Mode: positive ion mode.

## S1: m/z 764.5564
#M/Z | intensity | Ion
87.0423 | 22 | 
99.0813 | 10 | 
101.0708 | 11 | 
101.0944 | 17 | 
108.0846 | 53 | 
115.0726 | 14 | 
117.0903 | 75 | C6H13O2+
137.1074 | 26 | 
157.1166 | 13 | 
166.1279 | 23 | 
175.1326 | 100 | C9H19O3+
176.1375 | 11 | 
204.1522 | 27 | 
233.1752 | 62 | C15H23NO+•
262.1955 | 23 | 
291.2165 | 25 | 
750.5886 | 11 | 
762.5591 | 11 | 
-> A weak lead: PC 36:4, C44H80NO8P, [M+H-H2O]+. A better scan would help confirm this. (p = 0.68). tR 516 s.

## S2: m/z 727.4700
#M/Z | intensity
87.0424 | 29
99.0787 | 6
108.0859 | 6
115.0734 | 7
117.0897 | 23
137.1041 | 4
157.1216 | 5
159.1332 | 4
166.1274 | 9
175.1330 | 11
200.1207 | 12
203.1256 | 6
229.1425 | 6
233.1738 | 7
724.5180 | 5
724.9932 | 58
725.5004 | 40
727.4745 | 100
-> By mass alone: 157.1216 C9H17O2+. tR 517 s.

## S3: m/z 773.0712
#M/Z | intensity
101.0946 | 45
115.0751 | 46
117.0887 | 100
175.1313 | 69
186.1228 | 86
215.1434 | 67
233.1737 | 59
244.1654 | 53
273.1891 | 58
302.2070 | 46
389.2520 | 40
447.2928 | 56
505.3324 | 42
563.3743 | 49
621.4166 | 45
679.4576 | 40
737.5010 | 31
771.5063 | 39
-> By mass alone: 115.0751 C6H11O2+. tR 518 s.

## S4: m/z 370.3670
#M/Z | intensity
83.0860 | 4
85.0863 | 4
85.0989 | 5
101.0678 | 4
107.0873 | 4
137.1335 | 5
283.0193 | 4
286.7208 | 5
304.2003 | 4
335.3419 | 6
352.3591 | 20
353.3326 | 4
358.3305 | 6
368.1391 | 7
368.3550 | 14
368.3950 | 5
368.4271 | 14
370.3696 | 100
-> By mass alone: 83.0860 C6H11+. tR 519 s.

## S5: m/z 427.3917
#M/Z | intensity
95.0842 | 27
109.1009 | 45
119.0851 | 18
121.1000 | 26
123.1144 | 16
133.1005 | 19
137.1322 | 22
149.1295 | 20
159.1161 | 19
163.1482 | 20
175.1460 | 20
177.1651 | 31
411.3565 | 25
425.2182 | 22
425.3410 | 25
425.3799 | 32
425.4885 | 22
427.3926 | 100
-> Composition C30H51O+; not identified further. tR 519 s.

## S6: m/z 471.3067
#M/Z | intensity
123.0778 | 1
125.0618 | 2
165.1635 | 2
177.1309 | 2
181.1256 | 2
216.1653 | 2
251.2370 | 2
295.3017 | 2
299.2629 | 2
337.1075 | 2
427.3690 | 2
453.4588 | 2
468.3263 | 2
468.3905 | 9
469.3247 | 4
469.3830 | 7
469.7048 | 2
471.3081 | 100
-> By mass alone: 165.1635 C12H21+. tR 520 s.

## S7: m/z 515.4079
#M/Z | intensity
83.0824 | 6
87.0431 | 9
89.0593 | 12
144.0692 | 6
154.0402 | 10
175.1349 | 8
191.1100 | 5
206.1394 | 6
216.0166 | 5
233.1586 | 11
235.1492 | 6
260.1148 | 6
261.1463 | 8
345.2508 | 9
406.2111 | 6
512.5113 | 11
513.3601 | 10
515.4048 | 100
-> Tentative composition C33H55O4+. tR 520 s.

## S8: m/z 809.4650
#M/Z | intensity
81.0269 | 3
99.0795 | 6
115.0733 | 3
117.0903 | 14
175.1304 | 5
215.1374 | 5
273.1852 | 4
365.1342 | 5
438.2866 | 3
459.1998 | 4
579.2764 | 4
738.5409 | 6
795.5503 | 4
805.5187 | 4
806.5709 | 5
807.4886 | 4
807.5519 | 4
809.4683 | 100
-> Tentative composition C43H69O14+. A better scan would help confirm this. tR 521 s.

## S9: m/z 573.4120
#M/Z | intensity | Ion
95.0852 | 6 | C7H11+
121.1010 | 6 | C9H13+
135.0757 | 5 | 
157.1005 | 9 | C12H13+
292.1917 | 7 | 
315.1510 | 7 | 
315.2131 | 6 | C17H31O5+
317.1721 | 100 | C19H25O4+
318.1721 | 15 | 
319.1892 | 20 | C19H27O4+
539.4568 | 6 | 
559.4735 | 13 | 
570.4442 | 10 | 
570.7098 | 6 | 
571.3689 | 11 | 
571.4072 | 13 | 
571.4511 | 13 | 
573.4127 | 100 | precursor
-> Tentative composition C35H57O6+. A better scan would help confirm this. (p = 0.81). tR 521 s.

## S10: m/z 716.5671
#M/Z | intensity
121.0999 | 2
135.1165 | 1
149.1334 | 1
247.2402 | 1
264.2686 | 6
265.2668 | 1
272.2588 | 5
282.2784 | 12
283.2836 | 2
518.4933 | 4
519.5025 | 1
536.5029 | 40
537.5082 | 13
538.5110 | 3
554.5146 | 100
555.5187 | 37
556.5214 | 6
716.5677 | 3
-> Composition C40H78NO9+; not identified further. tR 524 s.

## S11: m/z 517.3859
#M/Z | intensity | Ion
99.0821 | 2 | 
101.0602 | 2 | 
113.0573 | 2 | 
159.1175 | 2 | 
195.1101 | 2 | 
195.1373 | 4 | C12H19O2+
233.1136 | 59 | C12H18NaO3+
234.1137 | 4 | 
235.1296 | 23 | C12H20NaO3+
236.1341 | 3 | 
251.1223 | 2 | 
263.2000 | 1 | 
274.1454 | 2 | 
422.0635 | 2 | 
509.7336 | 2 | 
515.1530 | 2 | 
515.3510 | 14 | 
517.3835 | 100 | precursor
-> Tentative composition C30H54NaO5+. Another ion of the same compound would help confirm this. (p = 0.65). tR 527 s.

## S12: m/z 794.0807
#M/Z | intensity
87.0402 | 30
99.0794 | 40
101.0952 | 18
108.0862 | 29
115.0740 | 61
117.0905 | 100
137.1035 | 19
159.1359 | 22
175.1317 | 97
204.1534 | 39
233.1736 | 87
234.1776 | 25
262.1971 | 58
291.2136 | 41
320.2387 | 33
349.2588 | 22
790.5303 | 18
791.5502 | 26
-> By mass alone: 117.0905 C6H13O2+. tR 527 s.

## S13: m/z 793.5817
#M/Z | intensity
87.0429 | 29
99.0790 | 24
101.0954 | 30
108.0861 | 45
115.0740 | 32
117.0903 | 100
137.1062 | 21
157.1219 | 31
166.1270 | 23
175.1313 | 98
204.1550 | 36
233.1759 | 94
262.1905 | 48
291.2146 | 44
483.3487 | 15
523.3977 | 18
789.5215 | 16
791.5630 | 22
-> By mass alone: 157.1219 C9H17O2+, 137.1062 C8H13N2+, 87.0429 C4H7O2+. tR 528 s.

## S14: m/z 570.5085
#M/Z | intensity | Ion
121.0979 | 3 | 
250.2520 | 3 | C17H32N+
262.2514 | 12 | C18H32N+
263.2401 | 5 | 
268.2640 | 3 | 
272.2572 | 4 | C16H34NO2+
280.2621 | 21 | C18H34NO+
281.2617 | 3 | 
298.2782 | 8 | 
299.2740 | 4 | 
411.3604 | 2 | 
534.4852 | 7 | C34H64NO3+ (2 H2O lost)
535.4923 | 4 | 
552.4984 | 51 | C34H66NO4+ (H2O lost)
553.4994 | 18 | 
554.5073 | 4 | 
567.4185 | 2 | 
570.5097 | 100 | precursor
-> C34H68NO5+; most likely C34H67NO5 as [M+H]+. No structure assigned. (p = 0.96). tR 531 s.

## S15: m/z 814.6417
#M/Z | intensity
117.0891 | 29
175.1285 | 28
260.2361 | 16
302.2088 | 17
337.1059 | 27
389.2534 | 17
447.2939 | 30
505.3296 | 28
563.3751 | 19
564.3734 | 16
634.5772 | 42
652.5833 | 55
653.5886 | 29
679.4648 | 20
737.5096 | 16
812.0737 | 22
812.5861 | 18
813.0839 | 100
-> Tentative composition C46H88NO10+. tR 532 s.

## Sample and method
Sample origin: Homo sapiens
Instrument: maXis
Study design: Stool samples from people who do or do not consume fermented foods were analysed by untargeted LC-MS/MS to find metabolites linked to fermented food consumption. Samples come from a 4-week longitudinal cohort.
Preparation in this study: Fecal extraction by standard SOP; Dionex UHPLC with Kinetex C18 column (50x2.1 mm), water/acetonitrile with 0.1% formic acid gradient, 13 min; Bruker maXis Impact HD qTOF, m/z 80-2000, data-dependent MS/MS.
Material: feces
Data set: Danone fermentation study
